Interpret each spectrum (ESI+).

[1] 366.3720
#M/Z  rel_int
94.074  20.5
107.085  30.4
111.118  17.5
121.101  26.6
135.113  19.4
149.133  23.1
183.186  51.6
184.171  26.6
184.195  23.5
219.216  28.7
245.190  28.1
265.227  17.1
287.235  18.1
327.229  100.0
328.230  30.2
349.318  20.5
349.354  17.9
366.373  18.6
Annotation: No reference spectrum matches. No confident formula. By mass alone: 149.133 C11H17+, 111.118 C8H15+. tR 10.2 min.

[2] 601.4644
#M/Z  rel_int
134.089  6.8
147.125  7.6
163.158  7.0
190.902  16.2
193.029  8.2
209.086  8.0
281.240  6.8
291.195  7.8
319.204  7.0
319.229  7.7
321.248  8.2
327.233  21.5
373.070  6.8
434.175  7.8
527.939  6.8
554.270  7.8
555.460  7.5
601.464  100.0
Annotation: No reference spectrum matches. No confident formula. Losses from the precursor: CH2O2 to 555.460. By mass alone: 147.125 C5H15N4O+. tR 10.5 min.

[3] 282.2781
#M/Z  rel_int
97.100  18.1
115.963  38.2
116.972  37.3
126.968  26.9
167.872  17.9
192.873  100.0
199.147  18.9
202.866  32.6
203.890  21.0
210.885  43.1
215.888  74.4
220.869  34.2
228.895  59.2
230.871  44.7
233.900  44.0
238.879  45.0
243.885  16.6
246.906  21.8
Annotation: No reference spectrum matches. No confident formula. By mass alone: 97.100 C7H13+. tR 10.6 min.

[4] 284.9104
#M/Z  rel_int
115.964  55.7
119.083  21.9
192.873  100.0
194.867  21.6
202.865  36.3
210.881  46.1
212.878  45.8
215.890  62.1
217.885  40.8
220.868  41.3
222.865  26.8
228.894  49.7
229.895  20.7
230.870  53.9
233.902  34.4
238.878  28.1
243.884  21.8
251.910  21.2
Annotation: Reads as inorganic or metal-containing ion. Estimated probability 0.80. tR 10.7 min.

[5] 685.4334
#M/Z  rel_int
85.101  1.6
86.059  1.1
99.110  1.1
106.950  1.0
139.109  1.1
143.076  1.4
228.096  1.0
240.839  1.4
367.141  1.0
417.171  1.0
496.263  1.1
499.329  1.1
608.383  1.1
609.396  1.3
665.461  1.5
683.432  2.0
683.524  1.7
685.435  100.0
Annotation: Ion formula C42H63NaO4P+; adduct and structure open. This ion alone may not settle the call. tR 10.8 min.

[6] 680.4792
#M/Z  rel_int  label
120.959  8.9
280.281  9.1
439.200  43.0  C26H32O4P+
440.101  8.9
495.266  64.4  C30H40O4P+
496.268  36.3
496.336  10.7
550.244  10.1
551.326  100.0  C34H48O4P+
552.333  51.4
553.324  11.2
554.326  11.8
607.390  99.5  C38H56O4P+ (loss of C4H11N)
608.394  21.7
609.380  10.4
663.452  46.2  C42H64O4P+ (loss of NH3)
664.458  31.4
665.456  8.7
Annotation: Likely Tris(2,4-di-tert-butylphenyl)phosphate, CC(C)(C)c1ccc(OP(=O)(Oc2ccc(C(C)(C)C)cc2C(C)(C)C)Oc2ccc(C(C)(C)C)cc2C(C)(C)C)c(C(C)(C)C)c1 (C42H63O4P, [M+NH4]+). Estimated probability 0.76. tR 10.9 min.
Possible structures for C42H63O4P [M+NH4]+ (probability): Tris(2,4-di-tert-butylphenyl)phosphate, CC(C)(C)c1ccc(OP(=O)(Oc2ccc(C(C)(C)C)cc2C(C)(C)C)Oc2ccc(C(C)(C)C)cc2C(C)(C)C)c(C(C)(C)C)c1, p=0.76 | something else, p=0.24

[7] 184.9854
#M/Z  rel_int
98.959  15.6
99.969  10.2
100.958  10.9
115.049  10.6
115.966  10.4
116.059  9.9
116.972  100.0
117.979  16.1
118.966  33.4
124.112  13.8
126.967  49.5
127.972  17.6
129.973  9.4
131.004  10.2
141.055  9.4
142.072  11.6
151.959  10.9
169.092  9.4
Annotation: Reads as inorganic or metal-containing ion. A better scan would help confirm this. Estimated probability 0.78. tR 10.9 min.

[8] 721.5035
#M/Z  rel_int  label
299.137  11.8
439.203  16.0  C26H32O4P+
459.075  9.4
495.262  97.5  C30H40O4P+
496.263  16.8
496.593  10.5
551.327  100.0  C34H48O4P+
552.329  27.9
553.337  13.8
607.387  86.4  C38H56O4P+
608.388  35.4  C37H55NO4P+
609.409  16.7  C38H58O4P+
663.453  41.3  C42H64O4P+ (loss of C2H6N2)
664.453  42.6  C41H63NO4P+ (loss of C3H7N)
685.434  57.8
718.487  10.6
719.491  14.4
719.530  9.8
Annotation: Tentative composition C44H70N2O4P+. This ion alone may not settle the call. Estimated probability 0.69. tR 11.1 min.

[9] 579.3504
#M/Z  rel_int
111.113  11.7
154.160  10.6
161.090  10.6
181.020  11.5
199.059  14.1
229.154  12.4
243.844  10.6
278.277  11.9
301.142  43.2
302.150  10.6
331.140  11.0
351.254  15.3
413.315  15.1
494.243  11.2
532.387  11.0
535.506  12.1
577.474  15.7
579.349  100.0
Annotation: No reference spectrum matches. No confident formula. By mass alone: 161.090 C6H13N2O3+, 154.160 C10H20N+. tR 11.1 min.

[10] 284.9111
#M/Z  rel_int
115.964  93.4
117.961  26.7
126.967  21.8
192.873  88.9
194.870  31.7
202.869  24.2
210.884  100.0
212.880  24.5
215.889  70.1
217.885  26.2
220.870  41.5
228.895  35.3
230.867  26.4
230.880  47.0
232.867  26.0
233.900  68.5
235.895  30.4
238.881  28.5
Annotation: Reads as inorganic or metal-containing ion. Estimated probability 0.80. tR 11.2 min.

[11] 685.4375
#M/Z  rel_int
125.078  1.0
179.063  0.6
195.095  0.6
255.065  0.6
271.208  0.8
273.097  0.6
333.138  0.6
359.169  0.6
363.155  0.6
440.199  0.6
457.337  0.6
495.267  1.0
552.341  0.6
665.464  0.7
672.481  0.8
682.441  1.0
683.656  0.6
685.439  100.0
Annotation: Ion formula C42H63NaO4P+; adduct and structure open. This ion alone may not settle the call. tR 11.3 min.

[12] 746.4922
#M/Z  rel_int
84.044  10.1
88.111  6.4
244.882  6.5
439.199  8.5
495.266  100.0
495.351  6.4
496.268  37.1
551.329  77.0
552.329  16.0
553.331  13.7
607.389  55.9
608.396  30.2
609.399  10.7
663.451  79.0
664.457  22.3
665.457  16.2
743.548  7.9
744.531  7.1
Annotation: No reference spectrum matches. No confident formula. By mass alone: 88.111 C5H14N+. tR 11.4 min.

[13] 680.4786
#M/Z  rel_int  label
184.886  12.8
323.116  11.1
393.305  11.1
428.189  12.2
439.205  29.7  C26H32O4P+
495.263  47.9  C30H40O4P+
551.319  52.3
551.412  11.1
552.332  17.5
607.387  100.0  C38H56O4P+ (loss of C4H11N)
608.391  32.3
609.396  12.0
663.451  33.0  C42H64O4P+ (loss of NH3)
664.453  37.2  C41H63NO4P+ (loss of CH4)
665.457  14.2
677.564  15.7
677.617  15.3
678.563  13.1
Annotation: Tentative composition C42H67NO4P+. Estimated probability 0.58. tR 11.5 min.

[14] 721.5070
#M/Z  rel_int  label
87.043  10.1
327.222  10.1
343.216  10.6
440.206  12.8
495.265  55.4  C30H40O4P+
496.270  17.2
497.287  11.9  C30H42O4P+
551.328  100.0  C34H48O4P+
552.331  21.8
553.341  10.0  C34H50O4P+
607.394  91.0  C38H56O4P+
608.394  58.1  C37H55NO4P+
609.395  11.4
663.450  44.3  C42H64O4P+ (loss of C2H6N2)
664.458  46.9
685.441  62.0
686.435  12.2
719.490  15.6
Annotation: Tentative composition C44H70N2O4P+. This ion alone may not settle the call. Estimated probability 0.78. tR 11.6 min.

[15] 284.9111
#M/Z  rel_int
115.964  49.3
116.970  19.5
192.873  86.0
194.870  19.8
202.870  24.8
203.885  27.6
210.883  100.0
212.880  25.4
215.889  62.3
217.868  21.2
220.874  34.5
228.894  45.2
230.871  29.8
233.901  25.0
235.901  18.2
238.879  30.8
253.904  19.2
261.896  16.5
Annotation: Reads as inorganic or metal-containing ion. Estimated probability 0.80. tR 12.3 min.

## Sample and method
Mass spectrometer: maXis
Study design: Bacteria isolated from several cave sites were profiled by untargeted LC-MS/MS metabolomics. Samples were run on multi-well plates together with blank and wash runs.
Sample: run type: blank
Project: Cave Bacteria Metabolic Profiling
Keywords: Cave Bacteria
